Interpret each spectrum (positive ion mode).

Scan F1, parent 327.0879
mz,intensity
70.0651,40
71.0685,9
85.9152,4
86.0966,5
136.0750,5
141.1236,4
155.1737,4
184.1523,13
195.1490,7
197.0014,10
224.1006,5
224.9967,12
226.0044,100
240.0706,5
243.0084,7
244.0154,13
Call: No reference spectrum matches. No formula scored well. By mass alone: 86.0966 C5H12N+, 70.0651 C4H8N+. Commonly read as 70.0651 (proline immonium), though other structures fit. It comes off at 171 s.

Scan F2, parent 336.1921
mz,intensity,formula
72.0807,50,C4H10N+
120.0808,100,C8H10N+
138.0663,11,C6H8N3O+
219.1499,17,C13H19N2O+
Call: C17H26N3O4+; most likely C17H25N3O4 as [M+H]+. No structure assigned. Estimated probability 0.99. It comes off at 172 s.
Candidates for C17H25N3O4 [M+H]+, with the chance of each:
Phe-Val-Ala, CC(NC(=O)C(NC(=O)C(N)Cc1ccccc1)C(C)C)C(=O)O (0.30)
Val-Phe-Ala, CC(NC(=O)C(Cc1ccccc1)NC(=O)C(N)C(C)C)C(=O)O (0.09)
Val-Ala-Phe, CC(NC(=O)C(N)C(C)C)C(=O)NC(Cc1ccccc1)C(=O)O (0.04)
other (0.57)

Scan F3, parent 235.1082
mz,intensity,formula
60.0443,27,C2H6NO+
72.0806,6,C4H10N+
87.0552,8,C3H7N2O+
91.0541,18,C7H7+
110.0713,5,
114.0425,7,
115.0378,8,
120.0808,100,C8H10N+
130.0863,4,C6H12NO2+
132.0643,11,
144.0810,9,C10H10N+ (loss of C2H5NO3)
160.0760,4,C10H10NO+ (loss of C2H5NO2)
162.0916,11,C10H12NO+ (loss of C2H3NO2)
207.1133,7,C11H15N2O2+ (loss of CO)
Call: C12H15N2O3+; most likely C12H14N2O3 as [M+H]+. No structure assigned. Likely class: Carboxylic acids and derivatives. Estimated probability 0.84. It comes off at 172 s.
Candidates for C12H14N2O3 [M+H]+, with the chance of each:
CYCLO(-PHE-SER), O=C1NC(Cc2ccccc2)C(=O)NC1CO (0.53)
other (0.47)

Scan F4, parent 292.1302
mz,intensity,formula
60.0442,38,C2H6NO+
70.0648,10,C4H8N+
85.0391,5,C3H5N2O+
98.0599,5,C5H8NO+
115.0502,12,C4H7N2O2+
118.0653,4,C8H8N+
130.0650,8,C9H8N+
132.0806,17,C9H10N+
144.0805,7,C10H10N+
146.0599,31,C9H8NO+
159.0916,7,C10H11N2+
188.0706,100,C11H10NO2+
205.0972,13,C11H13N2O2+ (loss of C3H5NO2)
Call: [M+H]+ of C14H17N3O4; probably NC(CO)C(=O)NC(Cc1c[nH]c2ccccc12)C(=O)O or a near isomer. Likely class: Carboxylic acids and derivatives. Estimated probability 0.73. It comes off at 173 s.
Candidates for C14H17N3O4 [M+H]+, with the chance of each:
NC(CO)C(=O)NC(Cc1c[nH]c2ccccc12)C(=O)O (0.73)
other (0.27)

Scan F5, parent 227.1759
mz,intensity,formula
55.0541,17,C4H7+
57.0698,6,C4H9+
67.0540,19,C5H7+
69.0697,13,C5H9+
79.0540,9,C6H7+
81.0697,18,C6H9+
83.0490,4,C5H7O+
86.0962,100,C5H12N+
93.0697,10,C7H9+
95.0853,22,C7H11+
107.0854,12,C8H11+
109.1011,7,C8H13+
Call: Tentative composition C12H23N2O2+. A better scan would help confirm this. Estimated probability 0.83. It comes off at 174 s.

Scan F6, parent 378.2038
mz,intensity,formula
70.0650,100,C4H8N+
72.0807,6,C4H10N+
98.0598,8,C5H8NO+
136.0757,39,C8H10NO+
147.0917,5,C9H11N2+
215.1398,38,C10H19N2O3+
233.1295,22,
Call: Tentatively Tyr-Pro-Val, CC(C)C(NC(=O)C1CCCN1C(=O)C(N)Cc1ccc(O)cc1)C(=O)O or a related isomer (C19H27N3O5, [M+H]+). Estimated probability 0.69. It comes off at 175 s.
Candidates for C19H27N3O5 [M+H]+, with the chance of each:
Tyr-Pro-Val, CC(C)C(NC(=O)C1CCCN1C(=O)C(N)Cc1ccc(O)cc1)C(=O)O (0.69)
other (0.31)

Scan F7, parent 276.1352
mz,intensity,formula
84.0443,26,C4H6NO+
91.0541,6,C7H7+
120.0807,100,C8H10N+
186.0917,6,C12H12NO+ (loss of C2H6N2O2)
231.1136,11,C13H15N2O2+ (loss of CH3NO)
Call: Tentatively Cyclo(S-Phe-S-Gln), NC(=O)CCC1NC(=O)C(Cc2ccccc2)NC1=O or a related isomer (C14H17N3O3, [M+H]+). Estimated probability 0.65. It comes off at 176 s.
Candidates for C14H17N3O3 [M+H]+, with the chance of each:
Cyclo(S-Phe-S-Gln), NC(=O)CCC1NC(=O)C(Cc2ccccc2)NC1=O (0.65)
other (0.35)

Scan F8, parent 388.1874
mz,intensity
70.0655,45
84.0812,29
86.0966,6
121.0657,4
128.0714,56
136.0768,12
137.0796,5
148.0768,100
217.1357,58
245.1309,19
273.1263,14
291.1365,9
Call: Tentative composition C20H26N3O5+. This ion alone may not settle the call. It comes off at 178 s.

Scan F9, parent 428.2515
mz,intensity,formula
70.0648,7,C4H8N+
72.0806,16,C4H10N+
86.0967,8,C5H12N+
98.0963,13,C6H12N+
112.1121,5,C7H14N+
133.0608,20,C4H9N2O3+
136.0618,7,C5H6N5+
155.1181,31,C8H15N2O+
169.1338,42,C9H17N2O+
183.1131,8,C9H15N2O2+
197.1290,100,C10H17N2O2+
232.1308,7,
296.1966,6,C15H26N3O3+
Call: C19H34N5O6+; most likely C19H33N5O6 as [M+H]+. No structure assigned. Estimated probability 0.78. It comes off at 178 s.

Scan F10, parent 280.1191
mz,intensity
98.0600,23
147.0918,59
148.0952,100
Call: Tentative composition C14H18NO5+. Possibly formed in the source. Much of the strong signal is not assigned to this ion. It comes off at 178 s.

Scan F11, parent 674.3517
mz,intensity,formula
147.0761,12,C5H11N2O3+
227.1029,4,C10H15N2O4+
233.1286,13,C13H17N2O2+
244.1293,100,C10H18N3O4+
261.1237,6,C14H17N2O3+
504.2461,20,C24H34N5O7+
Call: Tentatively CC(N)C(=O)NC(C(=O)N1CCCC1C(=O)NC(Cc1ccc(O)cc1)C(=O)N1CCCC1C(=O)NC(CCC(N)=O)C(=O)O)C(C)C or a related isomer (C32H47N7O9, [M+H]+). Estimated probability 0.52. It comes off at 179 s.
Candidates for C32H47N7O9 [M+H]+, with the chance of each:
CC(N)C(=O)NC(C(=O)N1CCCC1C(=O)NC(Cc1ccc(O)cc1)C(=O)N1CCCC1C(=O)NC(CCC(N)=O)C(=O)O)C(C)C (0.52)
other (0.48)

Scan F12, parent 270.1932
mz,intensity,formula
70.0650,100,C4H8N+
86.0962,8,C5H12N+
98.0601,10,C5H8NO+
110.0716,4,C5H8N3+
112.0869,18,C5H10N3+
113.0710,5,C5H9N2O+
115.0864,7,C5H11N2O+
138.1278,9,C9H16N+
140.0819,5,C6H10N3O+
157.1084,32,C6H13N4O+
183.1497,19,C10H19N2O+ (loss of C2H5N3O)
242.1985,11,C11H24N5O+ (loss of CO)
Call: Tentatively cyclo(L-Leu-Arg), CC(C)CC1NC(=O)C(CCCNC(=N)N)NC1=O or a related isomer (C12H23N5O2, [M+H]+). Estimated probability 0.51. It comes off at 180 s.
Candidates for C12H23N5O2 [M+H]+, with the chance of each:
cyclo(L-Leu-Arg), CC(C)CC1NC(=O)C(CCCNC(=N)N)NC1=O (0.41)
CCC(C)C1NC(=O)C(CCCNC(=N)N)NC1=O (in silico) (0.05)
other (0.54)

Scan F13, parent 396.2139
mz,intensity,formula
74.0597,7,C3H8NO+
86.0961,19,C5H12N+
101.0707,15,C4H9N2O+
136.0757,4,C8H10NO+
143.1178,6,C7H15N2O+
182.0814,4,C9H12NO3+
187.1442,100,C9H19N2O2+
215.1395,7,C10H19N2O3+
Call: C19H30N3O6+; most likely C19H29N3O6 as [M+H]+. No structure assigned. Likely class: Polypeptides. Estimated probability 0.98. It comes off at 182 s.
Candidates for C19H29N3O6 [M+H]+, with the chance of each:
Thr-Leu-Tyr, CC(C)CC(NC(=O)C(N)C(C)O)C(=O)NC(Cc1ccc(O)cc1)C(=O)O (0.27)
Thr-Ile-Tyr, CCC(C)C(NC(=O)C(N)C(C)O)C(=O)NC(Cc1ccc(O)cc1)C(=O)O (0.11)
other (0.62)

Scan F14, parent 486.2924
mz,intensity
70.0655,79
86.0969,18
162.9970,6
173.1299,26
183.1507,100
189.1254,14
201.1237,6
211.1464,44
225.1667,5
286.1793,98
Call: Tentative composition C22H40N5O7+. It comes off at 187 s.

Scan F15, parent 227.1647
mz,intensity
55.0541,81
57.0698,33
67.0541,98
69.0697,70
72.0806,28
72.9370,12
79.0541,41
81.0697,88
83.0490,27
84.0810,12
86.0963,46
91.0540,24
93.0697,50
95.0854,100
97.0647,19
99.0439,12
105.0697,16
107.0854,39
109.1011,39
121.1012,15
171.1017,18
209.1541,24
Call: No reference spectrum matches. No formula scored well. Mass differences fit H2O to 209.1541, C4H8 to 171.1017. By mass alone: 171.1017 C9H15O3+, 121.1012 C9H13+, 109.1011 C8H13+, 107.0854 C8H11+, 99.0439 C5H7O2+, 97.0647 C6H9O+, 95.0854 C7H11+, 93.0697 C7H9+, 83.0490 C5H7O+, 81.0697 C6H9+, 79.0541 C6H7+, 69.0697 C5H9+, 67.0541 C5H7+, 57.0698 C4H9+, 55.0541 C4H7+. It comes off at 188 s.

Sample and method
Organism or sample type: Burkholderia
Instrument: Orbitrap ID-X
Study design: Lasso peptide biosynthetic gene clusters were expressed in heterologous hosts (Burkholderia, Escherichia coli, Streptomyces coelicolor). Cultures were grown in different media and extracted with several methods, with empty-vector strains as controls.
Method: Orbitrap ID-X LC-MS/MS
Medium: M20
Extract: butanol
Study: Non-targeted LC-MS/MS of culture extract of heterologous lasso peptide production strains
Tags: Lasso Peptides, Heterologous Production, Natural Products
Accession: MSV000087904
